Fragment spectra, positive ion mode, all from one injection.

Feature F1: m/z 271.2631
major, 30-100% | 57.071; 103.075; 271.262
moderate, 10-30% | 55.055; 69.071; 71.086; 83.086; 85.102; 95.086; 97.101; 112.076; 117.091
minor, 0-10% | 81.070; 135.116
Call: Fragments with one fitting formula: 103.075 C5H11O2+, 97.101 C7H13+, 85.102 C6H13+, 83.086 C6H11+, 71.086 C5H11+, 69.071 C5H9+, 57.071 C4H9+, 55.055 C4H7+. It comes off at 9.4 min.

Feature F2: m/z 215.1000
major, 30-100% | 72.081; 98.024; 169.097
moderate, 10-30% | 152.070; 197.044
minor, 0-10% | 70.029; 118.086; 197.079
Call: Fragments with one fitting formula: 72.081 C4H10N+. It comes off at 10.0 min.

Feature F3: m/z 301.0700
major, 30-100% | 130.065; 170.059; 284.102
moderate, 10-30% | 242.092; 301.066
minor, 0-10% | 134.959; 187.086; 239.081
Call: Tentative composition C14H14NaO6+. Another ion of the same compound would help confirm this. Much of the strong signal is not assigned to this ion. It comes off at 9.3 min.

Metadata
Source: Streptomyces coelicolor
Instrument: Diones UltiMate 3000
Preparation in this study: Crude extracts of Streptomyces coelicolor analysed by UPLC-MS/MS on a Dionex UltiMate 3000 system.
Study: Streptomyces data August 2019
Tags: Streptomyces
